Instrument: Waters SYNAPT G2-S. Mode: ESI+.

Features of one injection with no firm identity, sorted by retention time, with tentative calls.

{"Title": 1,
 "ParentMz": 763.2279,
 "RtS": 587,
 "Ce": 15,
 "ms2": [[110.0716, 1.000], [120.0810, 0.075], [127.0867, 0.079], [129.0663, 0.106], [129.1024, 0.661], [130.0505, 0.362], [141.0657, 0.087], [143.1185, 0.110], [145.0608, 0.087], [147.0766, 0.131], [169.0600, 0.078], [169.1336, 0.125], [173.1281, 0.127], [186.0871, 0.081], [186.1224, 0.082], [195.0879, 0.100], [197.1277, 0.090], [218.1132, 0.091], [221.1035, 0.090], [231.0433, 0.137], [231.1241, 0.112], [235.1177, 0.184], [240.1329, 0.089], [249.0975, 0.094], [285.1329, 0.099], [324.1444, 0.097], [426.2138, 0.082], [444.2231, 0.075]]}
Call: Small ions: 147.0766 C5H11N2O3+, 145.0608 C5H9N2O3+, 143.1185 C7H15N2O+, 141.0657 C6H9N2O2+, 130.0505 C5H8NO3+, 120.0810 C8H10N+. The spectrum may be mixed.

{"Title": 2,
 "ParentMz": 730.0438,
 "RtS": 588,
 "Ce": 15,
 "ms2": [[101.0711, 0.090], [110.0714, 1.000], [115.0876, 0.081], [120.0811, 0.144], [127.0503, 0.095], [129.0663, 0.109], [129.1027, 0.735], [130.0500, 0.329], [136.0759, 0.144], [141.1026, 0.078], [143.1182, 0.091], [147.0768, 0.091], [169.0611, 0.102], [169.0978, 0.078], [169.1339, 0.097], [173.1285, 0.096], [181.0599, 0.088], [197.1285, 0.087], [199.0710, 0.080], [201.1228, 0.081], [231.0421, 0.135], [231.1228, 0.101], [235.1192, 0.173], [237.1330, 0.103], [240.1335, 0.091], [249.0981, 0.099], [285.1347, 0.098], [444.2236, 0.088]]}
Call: Small ions: 130.0500 C5H8NO3+, 129.1027 C6H13N2O+, 127.0503 C5H7N2O2+, 120.0811 C8H10N+, 115.0876 C5H11N2O+, 101.0711 C4H9N2O+. The spectrum may be mixed.

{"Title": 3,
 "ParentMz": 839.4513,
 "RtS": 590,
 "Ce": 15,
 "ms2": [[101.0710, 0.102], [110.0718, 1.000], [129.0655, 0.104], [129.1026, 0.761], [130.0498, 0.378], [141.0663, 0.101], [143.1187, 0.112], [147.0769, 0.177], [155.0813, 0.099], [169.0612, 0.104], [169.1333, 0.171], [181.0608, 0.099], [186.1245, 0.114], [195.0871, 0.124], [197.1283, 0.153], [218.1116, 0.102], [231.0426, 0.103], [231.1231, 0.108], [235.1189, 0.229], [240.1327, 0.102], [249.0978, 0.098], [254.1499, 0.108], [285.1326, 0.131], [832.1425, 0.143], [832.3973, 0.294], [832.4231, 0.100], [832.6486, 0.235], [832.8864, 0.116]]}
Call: Small ions: 143.1187 C7H15N2O+, 130.0498 C5H8NO3+, 129.0655 C5H9N2O2+, 101.0710 C4H9N2O+. The spectrum may be mixed.

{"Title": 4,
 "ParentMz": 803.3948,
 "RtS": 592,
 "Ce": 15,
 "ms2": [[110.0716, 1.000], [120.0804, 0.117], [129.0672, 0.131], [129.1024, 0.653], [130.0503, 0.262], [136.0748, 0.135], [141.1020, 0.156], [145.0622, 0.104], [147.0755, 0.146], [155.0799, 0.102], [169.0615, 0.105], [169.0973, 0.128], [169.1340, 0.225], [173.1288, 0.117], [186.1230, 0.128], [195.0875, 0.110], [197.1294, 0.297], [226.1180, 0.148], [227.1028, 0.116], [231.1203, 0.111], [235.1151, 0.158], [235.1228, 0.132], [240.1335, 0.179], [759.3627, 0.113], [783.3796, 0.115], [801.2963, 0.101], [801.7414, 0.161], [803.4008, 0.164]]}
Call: Small ions: 169.1340 C9H17N2O+, 130.0503 C5H8NO3+, 120.0804 C8H10N+. The spectrum may be mixed.

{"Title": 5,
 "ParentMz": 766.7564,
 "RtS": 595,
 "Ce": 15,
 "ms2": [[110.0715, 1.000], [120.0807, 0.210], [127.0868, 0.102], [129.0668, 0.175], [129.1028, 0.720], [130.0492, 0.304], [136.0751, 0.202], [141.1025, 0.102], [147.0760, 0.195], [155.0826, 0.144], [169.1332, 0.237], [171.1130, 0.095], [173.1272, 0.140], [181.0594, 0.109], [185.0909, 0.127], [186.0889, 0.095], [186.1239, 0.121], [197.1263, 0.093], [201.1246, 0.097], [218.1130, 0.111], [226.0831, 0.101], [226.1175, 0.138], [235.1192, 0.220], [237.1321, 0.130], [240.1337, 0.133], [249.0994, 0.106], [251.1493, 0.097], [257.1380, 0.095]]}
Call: Small ions: 147.0760 C5H11N2O3+, 130.0492 C5H8NO3+, 129.1028 C6H13N2O+, 120.0807 C8H10N+. Commonly read as 120.0807 (phenylalanine immonium), though other structures fit. The spectrum may be mixed.

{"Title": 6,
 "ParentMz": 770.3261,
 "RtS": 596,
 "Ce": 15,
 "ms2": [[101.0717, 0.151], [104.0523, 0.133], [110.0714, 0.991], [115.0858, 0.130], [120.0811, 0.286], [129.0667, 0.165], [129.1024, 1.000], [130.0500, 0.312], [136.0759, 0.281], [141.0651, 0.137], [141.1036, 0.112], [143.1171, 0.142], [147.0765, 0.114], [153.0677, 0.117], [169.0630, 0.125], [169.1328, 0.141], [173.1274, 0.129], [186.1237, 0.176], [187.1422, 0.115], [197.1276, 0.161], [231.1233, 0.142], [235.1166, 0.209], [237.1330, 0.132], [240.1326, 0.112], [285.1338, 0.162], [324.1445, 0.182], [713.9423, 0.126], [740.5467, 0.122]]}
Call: Small ions: 147.0765 C5H11N2O3+, 130.0500 C5H8NO3+, 120.0811 C8H10N+, 115.0858 C5H11N2O+, 101.0717 C4H9N2O+. Commonly read as 120.0811 (phenylalanine immonium), though other structures fit. The spectrum may be mixed.

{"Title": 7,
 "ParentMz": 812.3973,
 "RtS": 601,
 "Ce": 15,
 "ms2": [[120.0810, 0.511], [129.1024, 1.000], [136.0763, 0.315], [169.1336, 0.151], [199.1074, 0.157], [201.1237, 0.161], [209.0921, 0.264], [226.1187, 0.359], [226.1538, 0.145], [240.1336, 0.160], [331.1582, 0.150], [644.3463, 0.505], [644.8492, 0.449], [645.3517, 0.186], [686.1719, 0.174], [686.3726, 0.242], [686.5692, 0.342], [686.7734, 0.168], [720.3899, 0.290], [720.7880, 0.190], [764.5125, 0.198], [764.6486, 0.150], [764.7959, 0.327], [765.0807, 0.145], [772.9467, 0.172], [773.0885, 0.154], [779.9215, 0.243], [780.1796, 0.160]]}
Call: Small ions: 136.0763 C8H10NO+, 120.0810 C8H10N+. Commonly read as 136.0763 (tyrosine immonium), 120.0810 (phenylalanine immonium), though other structures fit. The spectrum may be mixed.

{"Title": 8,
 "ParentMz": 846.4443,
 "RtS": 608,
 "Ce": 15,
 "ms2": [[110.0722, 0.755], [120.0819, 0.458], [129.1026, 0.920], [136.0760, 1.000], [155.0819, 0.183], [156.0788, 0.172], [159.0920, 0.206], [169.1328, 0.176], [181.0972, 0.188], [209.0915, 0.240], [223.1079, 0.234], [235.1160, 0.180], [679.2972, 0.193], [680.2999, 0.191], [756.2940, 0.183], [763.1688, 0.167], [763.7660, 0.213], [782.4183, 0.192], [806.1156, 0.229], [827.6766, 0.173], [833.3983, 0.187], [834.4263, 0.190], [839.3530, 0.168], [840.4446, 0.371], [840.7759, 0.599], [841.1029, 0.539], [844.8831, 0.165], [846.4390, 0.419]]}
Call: Small ions: 159.0920 C10H11N2+, 129.1026 C6H13N2O+, 120.0819 C8H10N+. Commonly read as 159.0920 (tryptophan immonium), 120.0819 (phenylalanine immonium), though other structures fit. The spectrum may be mixed.

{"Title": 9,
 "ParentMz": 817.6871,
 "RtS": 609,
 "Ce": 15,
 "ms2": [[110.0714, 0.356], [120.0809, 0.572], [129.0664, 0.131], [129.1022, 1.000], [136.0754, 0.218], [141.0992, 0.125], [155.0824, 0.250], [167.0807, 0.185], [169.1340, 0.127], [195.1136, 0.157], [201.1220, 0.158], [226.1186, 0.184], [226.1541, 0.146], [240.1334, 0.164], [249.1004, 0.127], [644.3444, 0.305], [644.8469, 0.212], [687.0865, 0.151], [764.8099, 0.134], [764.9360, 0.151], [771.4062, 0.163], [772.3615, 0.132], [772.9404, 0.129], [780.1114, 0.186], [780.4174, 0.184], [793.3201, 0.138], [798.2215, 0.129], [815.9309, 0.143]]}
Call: Small ions: 120.0809 C8H10N+. Commonly read as 120.0809 (phenylalanine immonium), though other structures fit. The spectrum may be mixed.

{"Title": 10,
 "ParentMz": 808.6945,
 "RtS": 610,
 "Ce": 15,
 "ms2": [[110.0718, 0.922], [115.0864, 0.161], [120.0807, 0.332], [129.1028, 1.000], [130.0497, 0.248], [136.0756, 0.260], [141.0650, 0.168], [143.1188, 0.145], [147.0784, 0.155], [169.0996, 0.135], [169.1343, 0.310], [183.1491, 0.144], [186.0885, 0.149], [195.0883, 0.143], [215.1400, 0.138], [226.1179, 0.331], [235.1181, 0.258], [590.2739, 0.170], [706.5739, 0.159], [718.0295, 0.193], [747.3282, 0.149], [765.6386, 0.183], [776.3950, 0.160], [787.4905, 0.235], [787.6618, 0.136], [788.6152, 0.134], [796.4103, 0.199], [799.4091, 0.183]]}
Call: Small ions: 169.1343 C9H17N2O+, 143.1188 C7H15N2O+, 130.0497 C5H8NO3+, 129.1028 C6H13N2O+, 120.0807 C8H10N+, 115.0864 C5H11N2O+. Commonly read as 120.0807 (phenylalanine immonium), though other structures fit. The spectrum may be mixed.

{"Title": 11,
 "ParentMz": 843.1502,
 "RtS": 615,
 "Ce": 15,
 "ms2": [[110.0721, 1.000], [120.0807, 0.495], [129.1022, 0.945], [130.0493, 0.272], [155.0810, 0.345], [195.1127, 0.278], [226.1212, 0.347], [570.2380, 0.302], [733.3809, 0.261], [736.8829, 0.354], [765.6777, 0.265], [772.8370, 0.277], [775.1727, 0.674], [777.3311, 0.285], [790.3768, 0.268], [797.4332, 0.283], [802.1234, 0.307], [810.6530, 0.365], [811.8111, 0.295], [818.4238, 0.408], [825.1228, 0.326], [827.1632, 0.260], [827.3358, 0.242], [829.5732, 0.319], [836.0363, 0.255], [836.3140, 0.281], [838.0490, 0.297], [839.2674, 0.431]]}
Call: Small ions: 130.0493 C5H8NO3+, 120.0807 C8H10N+. Commonly read as 120.0807 (phenylalanine immonium), though other structures fit. The spectrum may be mixed.

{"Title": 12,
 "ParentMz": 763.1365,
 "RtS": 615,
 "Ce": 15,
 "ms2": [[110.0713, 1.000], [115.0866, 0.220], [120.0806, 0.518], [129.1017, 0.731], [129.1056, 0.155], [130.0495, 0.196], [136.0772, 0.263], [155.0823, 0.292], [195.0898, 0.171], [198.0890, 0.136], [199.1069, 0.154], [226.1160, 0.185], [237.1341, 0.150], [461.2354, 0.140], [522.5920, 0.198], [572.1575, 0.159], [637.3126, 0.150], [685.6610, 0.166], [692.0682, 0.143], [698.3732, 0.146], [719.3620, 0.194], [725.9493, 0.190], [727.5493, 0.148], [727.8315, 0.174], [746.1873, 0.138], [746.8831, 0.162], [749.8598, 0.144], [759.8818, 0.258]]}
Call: Small ions: 130.0495 C5H8NO3+, 120.0806 C8H10N+, 115.0866 C5H11N2O+. Commonly read as 120.0806 (phenylalanine immonium), though other structures fit. The spectrum may be mixed.

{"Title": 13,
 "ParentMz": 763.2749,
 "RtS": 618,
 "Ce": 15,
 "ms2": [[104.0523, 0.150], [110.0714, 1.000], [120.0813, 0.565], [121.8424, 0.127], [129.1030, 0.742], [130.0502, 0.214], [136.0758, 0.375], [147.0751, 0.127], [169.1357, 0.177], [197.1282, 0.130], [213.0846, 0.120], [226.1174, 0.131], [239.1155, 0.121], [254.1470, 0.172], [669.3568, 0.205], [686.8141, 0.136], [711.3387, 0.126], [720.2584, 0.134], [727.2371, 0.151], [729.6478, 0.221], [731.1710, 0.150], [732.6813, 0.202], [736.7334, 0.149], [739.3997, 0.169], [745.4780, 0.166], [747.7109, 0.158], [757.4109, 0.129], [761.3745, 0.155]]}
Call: Small ions: 130.0502 C5H8NO3+, 129.1030 C6H13N2O+, 120.0813 C8H10N+. Commonly read as 120.0813 (phenylalanine immonium), though other structures fit. The spectrum may be mixed.

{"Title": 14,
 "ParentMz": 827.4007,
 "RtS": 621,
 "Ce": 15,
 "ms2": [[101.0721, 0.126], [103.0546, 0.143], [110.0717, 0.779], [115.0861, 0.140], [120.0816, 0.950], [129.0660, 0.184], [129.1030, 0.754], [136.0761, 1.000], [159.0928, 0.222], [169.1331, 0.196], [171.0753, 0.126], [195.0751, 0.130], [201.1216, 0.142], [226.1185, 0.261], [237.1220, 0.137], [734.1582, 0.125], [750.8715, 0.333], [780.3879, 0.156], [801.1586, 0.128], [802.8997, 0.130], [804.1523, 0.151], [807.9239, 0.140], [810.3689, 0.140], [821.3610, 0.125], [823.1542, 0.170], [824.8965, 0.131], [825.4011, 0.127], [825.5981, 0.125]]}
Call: Small ions: 136.0761 C8H10NO+, 129.1030 C6H13N2O+, 129.0660 C5H9N2O2+, 120.0816 C8H10N+, 115.0861 C5H11N2O+, 103.0546 C8H7+, 101.0721 C4H9N2O+. Commonly read as 136.0761 (tyrosine immonium), 120.0816 (phenylalanine immonium), though other structures fit. The spectrum may be mixed.

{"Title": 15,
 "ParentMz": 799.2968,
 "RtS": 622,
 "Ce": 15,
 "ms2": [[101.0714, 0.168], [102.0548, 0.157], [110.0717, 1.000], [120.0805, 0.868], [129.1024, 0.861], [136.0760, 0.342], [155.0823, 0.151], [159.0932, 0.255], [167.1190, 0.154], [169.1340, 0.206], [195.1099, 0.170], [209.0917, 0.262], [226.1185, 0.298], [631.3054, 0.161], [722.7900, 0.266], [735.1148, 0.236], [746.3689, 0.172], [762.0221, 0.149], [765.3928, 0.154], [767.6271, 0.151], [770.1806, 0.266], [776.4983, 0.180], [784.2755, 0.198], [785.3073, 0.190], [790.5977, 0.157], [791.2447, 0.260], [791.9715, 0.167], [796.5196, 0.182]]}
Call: Small ions: 167.1190 C9H15N2O+, 136.0760 C8H10NO+, 120.0805 C8H10N+, 102.0548 C4H8NO2+, 101.0714 C4H9N2O+. Commonly read as 136.0760 (tyrosine immonium), 120.0805 (phenylalanine immonium), though other structures fit. The spectrum may be mixed.

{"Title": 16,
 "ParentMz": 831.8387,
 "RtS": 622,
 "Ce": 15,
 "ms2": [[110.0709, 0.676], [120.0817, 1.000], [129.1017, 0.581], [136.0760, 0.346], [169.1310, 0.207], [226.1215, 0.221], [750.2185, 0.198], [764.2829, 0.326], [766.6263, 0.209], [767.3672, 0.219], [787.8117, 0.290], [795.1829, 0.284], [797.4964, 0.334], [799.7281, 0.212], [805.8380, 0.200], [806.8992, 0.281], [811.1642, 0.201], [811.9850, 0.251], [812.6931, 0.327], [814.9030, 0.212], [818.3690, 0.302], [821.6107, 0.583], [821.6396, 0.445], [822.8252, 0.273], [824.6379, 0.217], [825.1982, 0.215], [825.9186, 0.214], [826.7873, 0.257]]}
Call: Small ions: 136.0760 C8H10NO+, 120.0817 C8H10N+, 110.0709 C5H8N3+. Commonly read as 136.0760 (tyrosine immonium), 120.0817 (phenylalanine immonium), 110.0709 (histidine immonium), though other structures fit. The spectrum may be mixed.

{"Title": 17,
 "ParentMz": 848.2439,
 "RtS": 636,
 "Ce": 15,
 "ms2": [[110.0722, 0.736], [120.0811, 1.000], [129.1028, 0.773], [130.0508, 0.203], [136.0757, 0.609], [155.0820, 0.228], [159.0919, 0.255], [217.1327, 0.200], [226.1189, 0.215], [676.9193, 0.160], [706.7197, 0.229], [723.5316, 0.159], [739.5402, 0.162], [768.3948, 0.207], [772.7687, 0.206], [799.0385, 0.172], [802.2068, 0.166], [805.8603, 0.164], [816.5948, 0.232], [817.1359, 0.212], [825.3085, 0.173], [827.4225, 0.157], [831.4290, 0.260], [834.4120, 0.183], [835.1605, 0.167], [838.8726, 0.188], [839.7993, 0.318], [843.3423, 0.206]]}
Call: Small ions: 159.0919 C10H11N2+, 130.0508 C5H8NO3+, 129.1028 C6H13N2O+, 120.0811 C8H10N+. Commonly read as 159.0919 (tryptophan immonium), 120.0811 (phenylalanine immonium), though other structures fit. The spectrum may be mixed.

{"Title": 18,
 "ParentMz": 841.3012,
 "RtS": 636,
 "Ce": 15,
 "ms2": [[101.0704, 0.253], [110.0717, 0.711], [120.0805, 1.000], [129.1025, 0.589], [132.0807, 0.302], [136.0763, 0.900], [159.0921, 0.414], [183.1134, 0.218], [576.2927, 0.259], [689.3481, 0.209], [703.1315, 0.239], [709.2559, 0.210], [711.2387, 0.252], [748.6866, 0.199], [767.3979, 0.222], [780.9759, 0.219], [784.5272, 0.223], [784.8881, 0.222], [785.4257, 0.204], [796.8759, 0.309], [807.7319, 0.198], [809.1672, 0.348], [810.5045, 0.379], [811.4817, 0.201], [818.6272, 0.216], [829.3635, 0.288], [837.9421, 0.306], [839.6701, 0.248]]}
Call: Small ions: 159.0921 C10H11N2+, 136.0763 C8H10NO+, 132.0807 C9H10N+, 120.0805 C8H10N+, 101.0704 C4H9N2O+. Commonly read as 159.0921 (tryptophan immonium), 136.0763 (tyrosine immonium), 120.0805 (phenylalanine immonium), though other structures fit. The spectrum may be mixed.

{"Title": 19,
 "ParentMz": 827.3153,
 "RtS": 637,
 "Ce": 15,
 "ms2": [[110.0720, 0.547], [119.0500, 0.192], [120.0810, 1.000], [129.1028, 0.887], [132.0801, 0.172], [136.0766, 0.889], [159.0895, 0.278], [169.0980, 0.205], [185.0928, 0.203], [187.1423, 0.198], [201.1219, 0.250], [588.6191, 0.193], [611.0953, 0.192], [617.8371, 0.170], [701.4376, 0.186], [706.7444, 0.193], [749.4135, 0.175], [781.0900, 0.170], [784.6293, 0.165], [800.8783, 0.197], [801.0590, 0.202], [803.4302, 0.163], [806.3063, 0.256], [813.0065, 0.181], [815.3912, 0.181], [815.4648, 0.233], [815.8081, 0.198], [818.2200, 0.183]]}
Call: Small ions: 136.0766 C8H10NO+, 132.0801 C9H10N+, 129.1028 C6H13N2O+, 120.0810 C8H10N+. Commonly read as 136.0766 (tyrosine immonium), 120.0810 (phenylalanine immonium), though other structures fit. The spectrum may be mixed.
